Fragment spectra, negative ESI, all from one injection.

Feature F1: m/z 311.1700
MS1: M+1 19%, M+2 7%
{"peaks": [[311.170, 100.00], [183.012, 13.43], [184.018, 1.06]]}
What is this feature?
Ion C17H27O3S-, likely [M-H]- of C17H28O3S; structure open. Eluted at 0.5 min. Energy setting: 30.
Structure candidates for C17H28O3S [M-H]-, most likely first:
  4-undecan-3-ylbenzenesulfonic acid, CCCCCCCCC(CC)c1ccc(S(=O)(=O)O)cc1 0.13
  4-undecan-6-ylbenzenesulfonic acid, CCCCCC(CCCCC)c1ccc(S(=O)(=O)O)cc1 0.11
  C11-LAS, CCCCCCC(CCCC)c1ccc(S(=O)(=O)O)cc1 0.07
  4-undecan-2-ylbenzenesulfonic acid, CCCCCCCCCC(C)c1ccc(S(=O)(=O)O)cc1 0.07
  something else 0.62
Fragment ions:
  311.170 precursor
  183.012 C8H7O3S-

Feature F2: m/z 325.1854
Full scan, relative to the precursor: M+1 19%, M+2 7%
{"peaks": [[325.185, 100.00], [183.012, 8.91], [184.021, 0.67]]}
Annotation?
Ion C18H29O3S-, likely [M-H]- of C18H30O3S; structure open. Eluted at 0.5 min. Energy setting: 30.
Structure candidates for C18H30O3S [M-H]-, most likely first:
  4-dodecan-3-ylbenzenesulfonic acid, CCCCCCCCCC(CC)c1ccc(S(=O)(=O)O)cc1 0.17
  4-dodecan-6-ylbenzenesulfonic acid, CCCCCCC(CCCCC)c1ccc(S(=O)(=O)O)cc1 0.12
  4-dodecan-2-ylbenzenesulfonic acid, CCCCCCCCCCC(C)c1ccc(S(=O)(=O)O)cc1 0.06
  Dodecylbenzenesulfonic acid, CCCCCCCCCCCCc1ccc(S(=O)(=O)O)cc1 0.05
  something else 0.60
Fragment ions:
  325.185 precursor
  183.012 C8H7O3S-

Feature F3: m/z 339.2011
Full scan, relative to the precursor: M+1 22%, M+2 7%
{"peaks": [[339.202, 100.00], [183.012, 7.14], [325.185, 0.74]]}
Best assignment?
Ion C19H31O3S-, likely [M-H]- of C19H32O3S; structure open. A better scan would help confirm this. Eluted at 0.5 min. Energy setting: 30.
Structure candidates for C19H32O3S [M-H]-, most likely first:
  4-tridecylbenzenesulfonic acid, CCCCCCCCCCCCCc1ccc(S(=O)(=O)O)cc1 0.45
  3-tridecylbenzenesulfonic acid, CCCCCCCCCCCCCc1cccc(S(=O)(=O)O)c1 0.05
  something else 0.50
Fragment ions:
  339.202 precursor
  325.185 C18H29O3S-
  183.012 C8H7O3S-

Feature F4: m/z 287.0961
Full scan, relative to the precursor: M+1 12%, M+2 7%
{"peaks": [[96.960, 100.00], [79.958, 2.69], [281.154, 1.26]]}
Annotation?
Ion C13H19O5S-, likely [M-H]- of C13H20O5S; structure open. Eluted at 0.5 min. Energy setting: 30.
Fragment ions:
  96.960 HO4S-

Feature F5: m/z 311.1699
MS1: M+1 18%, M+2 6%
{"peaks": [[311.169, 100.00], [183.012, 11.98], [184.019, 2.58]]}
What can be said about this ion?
[M-H]- of C17H28O3S; a weak lead is 4-undecan-2-ylbenzenesulfonic acid, CCCCCCCCCC(C)c1ccc(S(=O)(=O)O)cc1 or something close to it. Likely class: Benzene and substituted derivatives. Eluted at 0.5 min. Energy setting: 30.
Structure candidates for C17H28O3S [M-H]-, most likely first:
  4-undecan-2-ylbenzenesulfonic acid, CCCCCCCCCC(C)c1ccc(S(=O)(=O)O)cc1 0.16
  4-undecan-3-ylbenzenesulfonic acid, CCCCCCCCC(CC)c1ccc(S(=O)(=O)O)cc1 0.05
  C11-LAS, CCCCCCC(CCCC)c1ccc(S(=O)(=O)O)cc1 0.04
  something else 0.75
Fragment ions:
  311.169 precursor
  184.019 C8H8O3S-•
  183.012 C8H7O3S-

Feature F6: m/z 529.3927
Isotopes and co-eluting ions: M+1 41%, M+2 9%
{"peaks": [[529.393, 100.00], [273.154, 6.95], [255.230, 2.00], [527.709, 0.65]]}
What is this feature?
Best ion formula, uncertain: C30H57O5S-. Eluted at 0.5 min. Energy setting: 30.
Fragment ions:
  529.393 precursor
  273.154 C14H25O3S-

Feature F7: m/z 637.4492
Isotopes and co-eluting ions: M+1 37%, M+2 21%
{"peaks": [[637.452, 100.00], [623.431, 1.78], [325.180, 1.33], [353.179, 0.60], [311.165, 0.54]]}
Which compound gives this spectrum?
Best ion formula, uncertain: C40H61O6-. A better scan would help confirm this. Eluted at 0.5 min. Energy setting: 30.
Structure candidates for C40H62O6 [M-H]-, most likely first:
  CC(C)(C)c1cc(O)cc(C(C)(C)C)c1CCC(=O)OCCCCCCOC(=O)CCc1c(C(C)(C)C)cc(O)cc1C(C)(C)C 0.10
  something else 0.90
Fragment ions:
  637.452 precursor
  623.431 C39H59O6-
  325.180 C21H25O3-
  311.165 C20H23O3-

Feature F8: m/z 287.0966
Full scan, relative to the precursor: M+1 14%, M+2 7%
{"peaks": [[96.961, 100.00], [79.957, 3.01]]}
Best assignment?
Ion C13H19O5S-, likely [M-H]- of C13H20O5S; structure open. Eluted at 0.5 min. Energy setting: 30.
Fragment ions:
  96.961 HO4S-

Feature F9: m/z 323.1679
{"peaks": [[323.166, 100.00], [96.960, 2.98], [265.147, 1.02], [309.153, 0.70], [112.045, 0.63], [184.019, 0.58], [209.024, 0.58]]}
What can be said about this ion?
Composition C18H27O3S-; not identified further. This ion alone may not settle the call. Eluted at 0.5 min. Energy setting: 30.

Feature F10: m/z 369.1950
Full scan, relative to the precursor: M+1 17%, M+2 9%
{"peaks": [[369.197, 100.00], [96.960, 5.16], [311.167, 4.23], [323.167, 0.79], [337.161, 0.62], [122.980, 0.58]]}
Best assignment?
Best ion formula, uncertain: C16H33O7S-. Eluted at 0.5 min. Energy setting: 30.

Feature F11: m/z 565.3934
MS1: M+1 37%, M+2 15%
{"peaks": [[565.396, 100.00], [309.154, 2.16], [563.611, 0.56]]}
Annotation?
Best ion formula, uncertain: C29H57O10-. Eluted at 0.5 min. Energy setting: 30.
Fragment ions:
  565.396 precursor
  309.154 C13H25O8-

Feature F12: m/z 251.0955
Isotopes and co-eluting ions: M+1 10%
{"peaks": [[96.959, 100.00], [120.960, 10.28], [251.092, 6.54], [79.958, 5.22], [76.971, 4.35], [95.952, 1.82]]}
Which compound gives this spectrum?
Ion C10H19O5S-, likely [M-H]- of C10H20O5S; structure open. Eluted at 0.5 min. Energy setting: 30.
Fragment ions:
  120.960 C2HO4S-
  96.959 HO4S-
  76.971 CHO2S-

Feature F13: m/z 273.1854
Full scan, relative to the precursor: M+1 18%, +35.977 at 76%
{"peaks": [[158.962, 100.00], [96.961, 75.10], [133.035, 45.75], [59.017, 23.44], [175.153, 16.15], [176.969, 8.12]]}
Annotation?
Best ion formula, uncertain: C18H25O2-. This ion alone may not settle the call. Much of the strong signal is not assigned to this ion. Eluted at 0.5 min. Energy setting: 30.

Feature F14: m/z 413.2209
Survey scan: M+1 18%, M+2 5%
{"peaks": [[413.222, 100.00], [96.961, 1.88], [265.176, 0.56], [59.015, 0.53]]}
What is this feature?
Best ion formula, uncertain: C18H37O8S-. This ion alone may not settle the call. Eluted at 0.5 min. Energy setting: 30.
Fragment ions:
  413.222 precursor
  96.961 HO4S-

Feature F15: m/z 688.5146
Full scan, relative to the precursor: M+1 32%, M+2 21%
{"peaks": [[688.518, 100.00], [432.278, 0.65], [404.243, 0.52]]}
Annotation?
Best ion formula, uncertain: C41H70NO7-. This ion alone may not settle the call. Eluted at 0.5 min. Energy setting: 30.
Fragment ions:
  688.518 precursor
  432.278 C25H38NO5-
  404.243 C23H34NO5-

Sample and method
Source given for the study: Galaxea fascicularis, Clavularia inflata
Mass spectrometer: ABI Sciex 6600 TripleTOF
Sample: treatment: heat stress (33 °C); time: 72 h; method: HILIC, negative mode; material: whole coral holobiont; chromatography: HILIC; ACQUITY UPLC BEH Amide (100 x 2.1mm,1.7um)
Title: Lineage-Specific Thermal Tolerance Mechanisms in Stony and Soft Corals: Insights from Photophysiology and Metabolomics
